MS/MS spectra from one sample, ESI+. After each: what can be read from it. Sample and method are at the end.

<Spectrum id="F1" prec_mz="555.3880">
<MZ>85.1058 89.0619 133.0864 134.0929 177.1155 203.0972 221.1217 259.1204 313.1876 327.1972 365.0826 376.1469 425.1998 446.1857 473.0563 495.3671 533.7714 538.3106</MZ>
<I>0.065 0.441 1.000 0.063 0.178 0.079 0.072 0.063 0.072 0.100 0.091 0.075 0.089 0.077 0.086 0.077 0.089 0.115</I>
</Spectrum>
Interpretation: Tentative composition C31H55O8+. (p = 0.54). Eluted at 574 s.
Assigned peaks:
- 313.1876 C13H29O8+
- 495.3671 C29H51O6+ (C2H4O2 lost)
Structure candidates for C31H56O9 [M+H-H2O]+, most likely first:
- CCCCCCCCCc1ccc(OCCOCCOCCOCCOCCOCCOCCOCCO)cc1 (0.15)
- other (0.85)

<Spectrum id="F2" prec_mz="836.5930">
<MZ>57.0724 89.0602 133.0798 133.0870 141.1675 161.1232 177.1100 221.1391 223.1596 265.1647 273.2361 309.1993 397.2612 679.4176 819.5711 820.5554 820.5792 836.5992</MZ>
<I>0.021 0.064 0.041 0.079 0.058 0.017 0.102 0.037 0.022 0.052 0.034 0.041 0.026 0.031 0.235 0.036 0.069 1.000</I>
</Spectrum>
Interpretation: [M+NH4]+ of C40H82O16; a weak lead is CCCCCCCCCCOCCOCCOCCOCCOCCOCCOCCOCCOCCOCCOCCOCCOCCOCCOCCO or something close to it. Class: Organooxygen compounds. (p = 0.69). Eluted at 580 s.
Assigned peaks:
- 89.0602 C4H9O2+
- 133.0870 C6H13O3+
- 221.1391 C10H21O5+
- 265.1647 C12H25O6+
- 679.4176 C30H63O16+ (C10H23N lost)
- 819.5711 C40H83O16+ (NH3 lost)
- 820.5554 C39H82NO16+ (CH4 lost)
- 836.5992 C40H86NO16+ (precursor)
Structure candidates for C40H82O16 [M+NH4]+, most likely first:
- CCCCCCCCCCOCCOCCOCCOCCOCCOCCOCCOCCOCCOCCOCCOCCOCCOCCOCCO (0.69)
- other (0.31)

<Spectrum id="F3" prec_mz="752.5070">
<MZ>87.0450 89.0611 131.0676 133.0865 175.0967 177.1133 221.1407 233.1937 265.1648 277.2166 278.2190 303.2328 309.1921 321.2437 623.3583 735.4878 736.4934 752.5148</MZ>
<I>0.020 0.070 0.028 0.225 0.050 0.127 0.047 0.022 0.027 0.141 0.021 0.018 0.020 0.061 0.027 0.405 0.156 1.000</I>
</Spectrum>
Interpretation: [M+NH4]+ of C38H70O13; a weak lead is CC(C)(C)CC(C)(C)c1ccc(OCCOCCOCCOCCOCCOCCOCCOCCOCCOCCOCCOCCO)cc1 or something close to it. (p = 0.51). Eluted at 586 s.
Assigned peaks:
- 87.0450 C4H7O2+
- 89.0611 C4H9O2+
- 133.0865 C6H13O3+
- 175.0967 C8H15O4+
- 177.1133 C8H17O4+
- 265.1648 C12H25O6+
- 277.2166 C18H29O2+
- 303.2328 C20H31O2+
- 309.1921 C14H29O7+
- 321.2437 C20H33O3+
- 623.3583 C30H55O13+ (C8H19N lost)
- 735.4878 C38H71O13+ (NH3 lost)
- 752.5148 C38H74NO13+ (precursor)
Structure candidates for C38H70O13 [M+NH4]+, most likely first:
- CC(C)(C)CC(C)(C)c1ccc(OCCOCCOCCOCCOCCOCCOCCOCCOCCOCCOCCOCCO)cc1 (0.27)
- CCCCCCCCc1ccc(OCCOCCOCCOCCOCCOCCOCCOCCOCCOCCOCCOCCO)cc1 (0.08)
- other (0.65)

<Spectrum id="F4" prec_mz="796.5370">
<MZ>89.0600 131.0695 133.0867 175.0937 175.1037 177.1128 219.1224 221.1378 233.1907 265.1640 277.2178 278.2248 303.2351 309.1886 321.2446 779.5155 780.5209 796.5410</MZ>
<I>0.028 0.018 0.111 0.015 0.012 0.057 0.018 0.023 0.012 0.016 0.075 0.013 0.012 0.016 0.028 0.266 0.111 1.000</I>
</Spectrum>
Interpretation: Tentatively Triton X-100.13, CC(C)(C)CC(C)(C)c1ccc(OCCOCCOCCOCCOCCOCCOCCOCCOCCOCCOCCOCCOCCO)cc1 (C40H74O14, [M+NH4]+). (p = 0.63). Eluted at 586 s.
Assigned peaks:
- 89.0600 C4H9O2+
- 131.0695 C6H11O3+
- 133.0867 C6H13O3+
- 177.1128 C8H17O4+
- 219.1224 C10H19O5+
- 221.1378 C10H21O5+
- 233.1907 C16H25O+
- 265.1640 C12H25O6+
- 277.2178 C18H29O2+
- 309.1886 C14H29O7+
- 779.5155 C40H75O14+ (NH3 lost)
- 796.5410 C40H78NO14+ (precursor)
Structure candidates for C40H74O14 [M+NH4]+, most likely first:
- Triton X-100.13, CC(C)(C)CC(C)(C)c1ccc(OCCOCCOCCOCCOCCOCCOCCOCCOCCOCCOCCOCCOCCO)cc1 (0.63)
- other (0.37)

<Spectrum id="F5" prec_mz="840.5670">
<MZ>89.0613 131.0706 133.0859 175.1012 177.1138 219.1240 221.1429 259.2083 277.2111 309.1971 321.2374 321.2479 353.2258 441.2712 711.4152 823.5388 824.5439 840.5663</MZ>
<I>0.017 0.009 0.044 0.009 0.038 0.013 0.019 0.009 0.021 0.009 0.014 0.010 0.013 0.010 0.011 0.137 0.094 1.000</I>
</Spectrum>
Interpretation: Tentative composition C42H82NO15+. (p = 0.83). Eluted at 587 s.
Assigned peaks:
- 89.0613 C4H9O2+
- 131.0706 C6H11O3+
- 133.0859 C6H13O3+
- 177.1138 C8H17O4+
- 219.1240 C10H19O5+
- 353.2258 C27H29+
- 441.2712 C20H41O10+
- 711.4152 C34H63O15+ (C8H19N lost)
- 823.5388 C42H79O15+ (NH3 lost)
- 824.5439 C41H78NO15+ (CH4 lost)
- 840.5663 C42H82NO15+ (precursor)

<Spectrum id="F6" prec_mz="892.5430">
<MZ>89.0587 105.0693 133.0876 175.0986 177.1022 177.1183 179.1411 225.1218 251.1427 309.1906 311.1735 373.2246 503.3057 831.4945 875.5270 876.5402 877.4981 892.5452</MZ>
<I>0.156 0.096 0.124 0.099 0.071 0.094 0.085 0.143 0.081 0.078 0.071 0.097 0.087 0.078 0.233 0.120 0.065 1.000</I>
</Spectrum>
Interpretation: Tentative composition C48H78NO14+. Another ion of the same compound would help confirm this. (p = 0.64). Eluted at 597 s.
Assigned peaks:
- 105.0693 C8H9+
- 251.1427 C18H19O+
- 309.1906 C14H29O7+
- 503.3057 C22H47O12+
- 831.4945 C46H71O13+ (C2H7NO lost)
- 892.5452 C48H78NO14+ (precursor)

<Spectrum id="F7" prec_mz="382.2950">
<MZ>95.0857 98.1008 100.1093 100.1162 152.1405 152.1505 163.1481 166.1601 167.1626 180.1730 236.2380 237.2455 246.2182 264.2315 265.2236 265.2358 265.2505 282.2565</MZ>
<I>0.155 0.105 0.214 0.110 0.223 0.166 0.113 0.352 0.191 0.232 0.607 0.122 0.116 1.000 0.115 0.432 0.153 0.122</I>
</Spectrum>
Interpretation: Tentative composition C22H40NO4+. (p = 0.70). Eluted at 606 s.
Assigned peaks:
- 95.0857 C7H11+
- 163.1481 C12H19+
- 166.1601 C11H20N+
- 180.1730 C12H22N+
- 236.2380 C16H30N+ (C6H10O4 lost)
- 264.2315 C17H30NO+ (C5H10O3 lost)
- 265.2505 C18H33O+ (C4H7NO3 lost)

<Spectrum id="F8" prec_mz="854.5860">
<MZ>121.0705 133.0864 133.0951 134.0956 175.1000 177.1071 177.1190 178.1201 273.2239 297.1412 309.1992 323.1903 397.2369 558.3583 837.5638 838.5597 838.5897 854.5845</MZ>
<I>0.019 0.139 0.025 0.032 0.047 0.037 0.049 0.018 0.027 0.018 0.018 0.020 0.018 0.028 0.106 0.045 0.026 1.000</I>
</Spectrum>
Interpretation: Tentative composition C43H84NO15+. This spectrum alone may not be enough to confirm it. (p = 0.58). Eluted at 618 s.
Assigned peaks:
- 133.0864 C6H13O3+
- 273.2239 C19H29O+
- 397.2369 C25H33O4+
- 837.5638 C43H81O15+ (NH3 lost)
- 838.5597 C42H80NO15+ (CH4 lost)
- 854.5845 C43H84NO15+ (precursor)

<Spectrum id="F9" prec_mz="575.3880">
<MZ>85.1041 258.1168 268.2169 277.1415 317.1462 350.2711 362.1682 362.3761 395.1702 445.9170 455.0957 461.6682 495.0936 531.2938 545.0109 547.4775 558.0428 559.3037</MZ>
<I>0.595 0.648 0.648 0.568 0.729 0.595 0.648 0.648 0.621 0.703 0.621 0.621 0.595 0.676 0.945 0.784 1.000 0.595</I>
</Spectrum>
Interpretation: Tentative composition C32H56NaO7+. Another ion of the same compound would help confirm this. Eluted at 629 s.

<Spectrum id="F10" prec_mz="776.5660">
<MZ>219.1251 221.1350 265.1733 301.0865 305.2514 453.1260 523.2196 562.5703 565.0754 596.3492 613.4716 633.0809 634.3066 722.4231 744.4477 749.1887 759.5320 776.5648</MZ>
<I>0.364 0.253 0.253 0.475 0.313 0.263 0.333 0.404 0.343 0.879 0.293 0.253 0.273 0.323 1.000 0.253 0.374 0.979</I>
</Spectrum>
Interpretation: Tentative composition C38H82NO14+. This scan alone may not settle the call. Some main peaks are unassigned, so the spectrum may be mixed. Eluted at 638 s.

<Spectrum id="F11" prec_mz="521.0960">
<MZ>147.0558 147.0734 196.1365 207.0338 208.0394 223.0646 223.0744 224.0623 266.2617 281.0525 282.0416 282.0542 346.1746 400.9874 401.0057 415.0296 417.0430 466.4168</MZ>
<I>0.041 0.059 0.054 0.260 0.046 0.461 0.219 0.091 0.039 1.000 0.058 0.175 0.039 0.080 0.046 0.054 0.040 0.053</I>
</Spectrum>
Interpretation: Reads as siloxane background ion. (p = 0.95). Eluted at 785 s.

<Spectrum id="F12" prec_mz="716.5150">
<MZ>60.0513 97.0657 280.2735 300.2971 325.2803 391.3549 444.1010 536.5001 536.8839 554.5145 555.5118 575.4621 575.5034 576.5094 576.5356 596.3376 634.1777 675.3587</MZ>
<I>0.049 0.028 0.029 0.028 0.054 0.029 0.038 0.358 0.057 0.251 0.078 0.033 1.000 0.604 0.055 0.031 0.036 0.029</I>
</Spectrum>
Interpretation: A weak lead: PE 34:2, C39H74NO8P, [M+H]+. (p = 0.57). Eluted at 787 s.
Assigned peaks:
- 554.5145 C34H68NO4+ (C5H7O4P lost)
- 555.5118 C38H67O2+ (CH8NO6P lost)
- 575.5034 C37H67O4+ (C2H8NO4P lost)
- 576.5094 C33H71NO4P+ (C6H4O4 lost)
- 576.5356 C37H70NO3+ (C2H5O5P lost)

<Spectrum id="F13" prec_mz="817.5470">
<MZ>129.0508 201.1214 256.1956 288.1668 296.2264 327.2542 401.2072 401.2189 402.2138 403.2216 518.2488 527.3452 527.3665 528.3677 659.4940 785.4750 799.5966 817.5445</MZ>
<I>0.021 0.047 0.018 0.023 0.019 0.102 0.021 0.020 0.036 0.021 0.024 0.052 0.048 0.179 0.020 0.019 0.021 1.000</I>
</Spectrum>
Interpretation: Tentative composition C42H82KO12+. Another ion of the same compound would help confirm this. Eluted at 809 s.

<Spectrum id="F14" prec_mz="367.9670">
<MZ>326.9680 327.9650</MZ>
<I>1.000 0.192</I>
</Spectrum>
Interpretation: Reads as inorganic or metal-containing ion. (p = 0.65). Eluted at 878 s.

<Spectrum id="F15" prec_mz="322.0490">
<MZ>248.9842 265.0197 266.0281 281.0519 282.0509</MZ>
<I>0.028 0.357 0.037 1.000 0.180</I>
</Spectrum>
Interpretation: Reads as siloxane background ion. (p = 0.95). Eluted at 879 s.

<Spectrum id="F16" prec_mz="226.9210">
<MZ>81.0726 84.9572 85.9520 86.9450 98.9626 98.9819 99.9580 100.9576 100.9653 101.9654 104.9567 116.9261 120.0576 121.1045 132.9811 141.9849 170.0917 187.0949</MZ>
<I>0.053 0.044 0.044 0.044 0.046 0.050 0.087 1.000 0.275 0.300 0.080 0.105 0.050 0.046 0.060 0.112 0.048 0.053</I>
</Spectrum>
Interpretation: Reads as inorganic or metal-containing ion. (p = 0.65). Eluted at 993 s.

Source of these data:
Source given for the study: cover crops
Preparation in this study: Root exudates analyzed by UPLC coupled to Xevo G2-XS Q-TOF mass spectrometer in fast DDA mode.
This injection: material: root exudate
Data set: CoverCrop RootExudates LCMS/MS DDA
